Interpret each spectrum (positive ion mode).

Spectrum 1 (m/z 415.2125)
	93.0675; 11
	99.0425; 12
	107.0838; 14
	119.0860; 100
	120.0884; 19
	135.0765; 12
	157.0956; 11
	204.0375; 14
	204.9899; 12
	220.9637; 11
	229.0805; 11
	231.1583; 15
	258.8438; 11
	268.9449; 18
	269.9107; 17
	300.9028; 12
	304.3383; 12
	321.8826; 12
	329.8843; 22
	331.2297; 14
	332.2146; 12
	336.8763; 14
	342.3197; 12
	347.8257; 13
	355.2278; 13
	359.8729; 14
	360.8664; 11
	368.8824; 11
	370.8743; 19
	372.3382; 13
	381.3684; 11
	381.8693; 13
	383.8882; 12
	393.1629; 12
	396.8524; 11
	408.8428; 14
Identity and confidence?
Best ion formula, uncertain: C24H31O6+. Some main peaks are unassigned, so the spectrum may be mixed. RT 352 s.

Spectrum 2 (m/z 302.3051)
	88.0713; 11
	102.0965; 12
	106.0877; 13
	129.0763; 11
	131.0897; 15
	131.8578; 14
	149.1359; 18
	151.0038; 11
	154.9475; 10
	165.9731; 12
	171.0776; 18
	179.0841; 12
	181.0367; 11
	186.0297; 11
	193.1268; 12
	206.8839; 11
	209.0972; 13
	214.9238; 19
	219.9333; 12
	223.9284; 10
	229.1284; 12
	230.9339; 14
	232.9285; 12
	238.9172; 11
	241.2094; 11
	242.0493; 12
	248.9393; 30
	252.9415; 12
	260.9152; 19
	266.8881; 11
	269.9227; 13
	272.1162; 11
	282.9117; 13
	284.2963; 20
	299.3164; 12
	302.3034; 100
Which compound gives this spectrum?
Best ion formula, uncertain: C18H40NO2+. Some main peaks are unassigned, so the spectrum may be mixed. RT 356 s.

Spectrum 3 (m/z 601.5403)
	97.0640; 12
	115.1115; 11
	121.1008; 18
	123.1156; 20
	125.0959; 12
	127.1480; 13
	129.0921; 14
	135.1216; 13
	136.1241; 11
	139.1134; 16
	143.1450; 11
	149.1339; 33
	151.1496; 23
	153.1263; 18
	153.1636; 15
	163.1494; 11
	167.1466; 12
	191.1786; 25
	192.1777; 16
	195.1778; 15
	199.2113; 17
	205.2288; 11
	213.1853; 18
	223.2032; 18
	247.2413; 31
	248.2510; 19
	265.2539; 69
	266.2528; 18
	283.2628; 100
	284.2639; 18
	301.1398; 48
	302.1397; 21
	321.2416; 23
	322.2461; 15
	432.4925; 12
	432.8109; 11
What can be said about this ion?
Best ion formula, uncertain: C36H73O6+. (p = 0.73). RT 435 s.
Assigned peaks: 97.0640: C6H9O+; 115.1115: C7H15O+; 121.1008: C9H13+; 123.1156: C9H15+; 125.0959: C8H13O+; 127.1480: C9H19+; 129.0921: C7H13O2+; 153.1263: C10H17O+; 153.1636: C11H21+; 163.1494: C12H19+; 191.1786: C14H23+; 213.1853: C13H25O2+; 247.2413: C18H31+; 265.2539: C18H33O+; 283.2628: C18H35O2+; 321.2416: C20H33O3+

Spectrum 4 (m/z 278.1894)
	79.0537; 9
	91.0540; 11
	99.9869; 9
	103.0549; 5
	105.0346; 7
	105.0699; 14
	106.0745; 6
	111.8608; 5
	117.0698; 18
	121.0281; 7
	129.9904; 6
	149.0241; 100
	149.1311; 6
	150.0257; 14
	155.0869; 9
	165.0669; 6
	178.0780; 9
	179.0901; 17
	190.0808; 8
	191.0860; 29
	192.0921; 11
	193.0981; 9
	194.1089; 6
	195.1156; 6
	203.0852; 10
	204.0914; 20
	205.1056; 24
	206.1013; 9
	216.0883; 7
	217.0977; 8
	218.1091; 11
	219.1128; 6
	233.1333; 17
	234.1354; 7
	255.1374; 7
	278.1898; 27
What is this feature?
Ion formula C20H24N+; adduct and structure open. Some main peaks are unassigned, so the spectrum may be mixed. RT 439 s.

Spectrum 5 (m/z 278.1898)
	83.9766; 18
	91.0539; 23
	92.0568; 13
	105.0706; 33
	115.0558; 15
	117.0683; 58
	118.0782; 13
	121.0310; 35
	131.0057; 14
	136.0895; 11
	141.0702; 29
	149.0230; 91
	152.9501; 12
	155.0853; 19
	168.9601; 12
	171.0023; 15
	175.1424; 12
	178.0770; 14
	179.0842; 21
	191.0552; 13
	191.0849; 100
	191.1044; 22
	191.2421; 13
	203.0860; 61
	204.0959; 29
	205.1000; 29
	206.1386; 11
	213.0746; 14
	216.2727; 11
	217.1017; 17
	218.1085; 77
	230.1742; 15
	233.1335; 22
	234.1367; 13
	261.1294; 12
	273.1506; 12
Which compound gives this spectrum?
Ion formula C20H24N+; adduct and structure open. Some main peaks are unassigned, so the spectrum may be mixed. RT 470 s.

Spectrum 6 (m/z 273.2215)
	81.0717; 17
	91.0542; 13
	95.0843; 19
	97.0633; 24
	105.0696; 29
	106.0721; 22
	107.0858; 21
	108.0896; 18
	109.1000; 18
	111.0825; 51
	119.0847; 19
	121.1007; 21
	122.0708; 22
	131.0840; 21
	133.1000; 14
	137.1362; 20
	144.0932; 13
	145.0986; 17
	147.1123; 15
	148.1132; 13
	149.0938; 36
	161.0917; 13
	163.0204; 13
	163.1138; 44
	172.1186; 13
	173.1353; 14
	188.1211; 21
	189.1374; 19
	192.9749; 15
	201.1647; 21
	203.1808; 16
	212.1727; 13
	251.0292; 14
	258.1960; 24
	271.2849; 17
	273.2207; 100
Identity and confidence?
Ion formula C19H29O+; adduct and structure open. Some main peaks are unassigned, so the spectrum may be mixed. RT 484 s.

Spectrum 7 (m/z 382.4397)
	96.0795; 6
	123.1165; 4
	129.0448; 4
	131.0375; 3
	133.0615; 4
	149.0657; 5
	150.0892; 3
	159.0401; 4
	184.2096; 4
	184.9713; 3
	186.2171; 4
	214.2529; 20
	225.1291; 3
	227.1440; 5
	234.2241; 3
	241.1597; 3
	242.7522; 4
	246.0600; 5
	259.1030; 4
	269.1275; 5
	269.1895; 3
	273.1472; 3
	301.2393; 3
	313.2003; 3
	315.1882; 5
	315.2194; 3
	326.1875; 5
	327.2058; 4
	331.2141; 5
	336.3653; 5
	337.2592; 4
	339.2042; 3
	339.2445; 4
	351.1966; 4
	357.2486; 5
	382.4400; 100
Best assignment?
Best ion formula, uncertain: C26H56N+. RT 497 s.

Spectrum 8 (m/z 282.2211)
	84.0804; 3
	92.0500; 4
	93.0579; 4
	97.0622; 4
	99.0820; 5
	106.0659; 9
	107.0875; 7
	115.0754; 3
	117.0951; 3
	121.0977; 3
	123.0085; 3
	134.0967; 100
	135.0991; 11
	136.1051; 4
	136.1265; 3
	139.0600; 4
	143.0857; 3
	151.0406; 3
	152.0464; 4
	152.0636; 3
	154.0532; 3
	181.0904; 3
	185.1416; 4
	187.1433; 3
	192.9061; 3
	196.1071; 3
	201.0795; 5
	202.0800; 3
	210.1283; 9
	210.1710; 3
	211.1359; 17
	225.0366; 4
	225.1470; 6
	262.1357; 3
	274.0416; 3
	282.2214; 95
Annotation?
[M+H]+ of C20H27N; a weak lead is DBDPA, CC(C)(C)c1ccc(Nc2ccc(C(C)(C)C)cc2)cc1 or something close to it. A better scan would help confirm this. (p = 0.57). RT 499 s.
Chance of each structure for C20H27N [M+H]+: 0.40 DBDPA, CC(C)(C)c1ccc(Nc2ccc(C(C)(C)C)cc2)cc1; 0.13 N-phenyl-4-(2,4,4-trimethylpentan-2-yl)aniline, CC(C)(C)CC(C)(C)c1ccc(Nc2ccccc2)cc1; 0.47 none of these
Assigned peaks: 92.0500: C6H6N+; 106.0659: C7H8N+; 134.0967: C9H12N+; 210.1283: C15H16N+ (loss of C5H12); 282.2214: C20H28N+ (precursor)

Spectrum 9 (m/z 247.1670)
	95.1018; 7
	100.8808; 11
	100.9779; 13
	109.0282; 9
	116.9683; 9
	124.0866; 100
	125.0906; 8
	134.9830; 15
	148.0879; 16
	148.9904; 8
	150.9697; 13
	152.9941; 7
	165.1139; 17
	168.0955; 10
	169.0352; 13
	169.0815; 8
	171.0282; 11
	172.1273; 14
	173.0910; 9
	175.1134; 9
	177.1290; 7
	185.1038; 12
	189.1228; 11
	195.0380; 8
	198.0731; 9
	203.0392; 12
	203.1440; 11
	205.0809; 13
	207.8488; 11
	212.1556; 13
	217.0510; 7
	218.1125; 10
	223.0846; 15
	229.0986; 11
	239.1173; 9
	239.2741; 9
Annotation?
Best ion formula, uncertain: C12H19N6+. A better scan would help confirm this. Some main peaks are unassigned, so the spectrum may be mixed. RT 499 s.

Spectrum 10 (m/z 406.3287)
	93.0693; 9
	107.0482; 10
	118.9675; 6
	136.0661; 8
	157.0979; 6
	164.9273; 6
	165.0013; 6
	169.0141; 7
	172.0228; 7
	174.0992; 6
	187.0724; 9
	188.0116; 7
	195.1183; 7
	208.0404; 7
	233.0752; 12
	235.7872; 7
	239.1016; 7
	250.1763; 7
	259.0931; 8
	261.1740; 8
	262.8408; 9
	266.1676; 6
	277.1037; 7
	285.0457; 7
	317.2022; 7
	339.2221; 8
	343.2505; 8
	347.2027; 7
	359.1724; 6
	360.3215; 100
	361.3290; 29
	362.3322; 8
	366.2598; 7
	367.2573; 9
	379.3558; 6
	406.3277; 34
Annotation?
Ion formula C25H44NO3+; adduct and structure open. A better scan would help confirm this. RT 510 s.

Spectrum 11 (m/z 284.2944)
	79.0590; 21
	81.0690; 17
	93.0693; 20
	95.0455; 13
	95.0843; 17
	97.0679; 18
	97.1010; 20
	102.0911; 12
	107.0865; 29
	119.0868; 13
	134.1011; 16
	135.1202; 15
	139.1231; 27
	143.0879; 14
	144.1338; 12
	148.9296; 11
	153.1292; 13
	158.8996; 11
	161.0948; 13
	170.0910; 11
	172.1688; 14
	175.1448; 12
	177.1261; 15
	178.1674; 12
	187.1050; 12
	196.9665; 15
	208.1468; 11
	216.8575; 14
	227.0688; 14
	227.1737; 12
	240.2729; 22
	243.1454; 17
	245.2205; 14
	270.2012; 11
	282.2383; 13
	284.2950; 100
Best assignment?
Best ion formula, uncertain: C18H38NO+. Some main peaks are unassigned, so the spectrum may be mixed. RT 510 s.

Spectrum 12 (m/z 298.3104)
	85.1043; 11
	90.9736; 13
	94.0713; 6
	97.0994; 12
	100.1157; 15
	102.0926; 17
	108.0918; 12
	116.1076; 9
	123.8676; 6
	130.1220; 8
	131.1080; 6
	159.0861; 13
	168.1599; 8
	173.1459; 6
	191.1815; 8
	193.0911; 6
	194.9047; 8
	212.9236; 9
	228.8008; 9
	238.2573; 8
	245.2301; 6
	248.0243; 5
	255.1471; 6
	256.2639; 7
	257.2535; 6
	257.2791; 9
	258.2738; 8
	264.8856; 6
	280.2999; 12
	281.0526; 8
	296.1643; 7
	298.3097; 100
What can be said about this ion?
Ion formula C19H40NO+; adduct and structure open. RT 524 s.

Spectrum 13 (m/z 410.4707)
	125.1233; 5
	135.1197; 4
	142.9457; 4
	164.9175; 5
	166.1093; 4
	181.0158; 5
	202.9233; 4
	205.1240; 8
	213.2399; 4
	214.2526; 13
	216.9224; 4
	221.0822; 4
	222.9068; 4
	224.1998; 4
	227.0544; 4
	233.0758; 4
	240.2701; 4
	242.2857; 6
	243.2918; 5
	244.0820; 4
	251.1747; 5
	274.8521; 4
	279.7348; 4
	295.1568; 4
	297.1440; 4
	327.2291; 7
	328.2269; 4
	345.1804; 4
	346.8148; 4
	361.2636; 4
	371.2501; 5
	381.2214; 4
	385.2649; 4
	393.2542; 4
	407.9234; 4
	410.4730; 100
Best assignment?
Best ion formula, uncertain: C28H60N+. RT 525 s.

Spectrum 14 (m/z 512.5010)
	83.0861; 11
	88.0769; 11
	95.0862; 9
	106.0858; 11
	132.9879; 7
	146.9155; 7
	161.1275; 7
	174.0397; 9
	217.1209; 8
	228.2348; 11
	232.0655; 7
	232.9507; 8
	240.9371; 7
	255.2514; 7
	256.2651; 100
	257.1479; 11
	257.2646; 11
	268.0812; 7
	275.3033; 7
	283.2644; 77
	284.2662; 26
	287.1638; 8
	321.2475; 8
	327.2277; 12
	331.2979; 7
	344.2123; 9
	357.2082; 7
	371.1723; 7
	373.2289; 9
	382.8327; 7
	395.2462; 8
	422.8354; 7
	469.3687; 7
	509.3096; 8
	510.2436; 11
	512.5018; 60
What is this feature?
Ion formula C32H66NO3+; adduct and structure open. A better scan would help confirm this. (p = 0.94). RT 545 s.
Assigned peaks: 83.0861: C6H11+; 88.0769: C4H10NO+; 95.0862: C7H11+; 106.0858: C4H12NO2+; 256.2651: C16H34NO+; 283.2644: C18H35O2+; 512.5018: C32H66NO3+ (precursor)

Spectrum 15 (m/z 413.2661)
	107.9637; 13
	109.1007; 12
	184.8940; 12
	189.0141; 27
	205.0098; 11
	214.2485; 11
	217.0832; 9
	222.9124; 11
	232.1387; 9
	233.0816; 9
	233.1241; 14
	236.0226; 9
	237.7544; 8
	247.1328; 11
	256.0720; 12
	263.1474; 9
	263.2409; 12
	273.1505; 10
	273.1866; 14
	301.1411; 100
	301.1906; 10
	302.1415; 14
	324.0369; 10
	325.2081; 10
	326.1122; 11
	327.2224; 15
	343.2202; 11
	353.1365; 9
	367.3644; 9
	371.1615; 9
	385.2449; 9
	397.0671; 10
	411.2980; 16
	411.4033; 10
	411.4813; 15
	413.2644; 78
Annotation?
Best ion formula, uncertain: C24H38NaO4+. RT 551 s.

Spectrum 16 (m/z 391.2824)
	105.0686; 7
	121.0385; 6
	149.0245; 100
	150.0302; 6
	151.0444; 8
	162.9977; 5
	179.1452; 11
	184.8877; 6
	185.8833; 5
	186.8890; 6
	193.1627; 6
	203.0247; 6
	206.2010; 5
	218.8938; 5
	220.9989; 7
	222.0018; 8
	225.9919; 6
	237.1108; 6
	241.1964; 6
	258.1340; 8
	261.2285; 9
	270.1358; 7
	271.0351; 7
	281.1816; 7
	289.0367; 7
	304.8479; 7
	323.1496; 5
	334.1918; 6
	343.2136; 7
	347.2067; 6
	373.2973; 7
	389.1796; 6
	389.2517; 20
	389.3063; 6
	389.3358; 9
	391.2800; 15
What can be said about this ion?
Best ion formula, uncertain: C24H39O4+. Likely class: Benzene and substituted derivatives. A better scan would help confirm this. (p = 0.83). RT 554 s.
Assigned peaks: 105.0686: C8H9+; 149.0245: C8H5O3+; 237.1108: C13H17O4+; 241.1964: C18H25+; 391.2800: C24H39O4+ (precursor)

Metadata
Instrument: maXis
Method: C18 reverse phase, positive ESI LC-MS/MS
Run type: blank
Tags: Metabolomics
Repository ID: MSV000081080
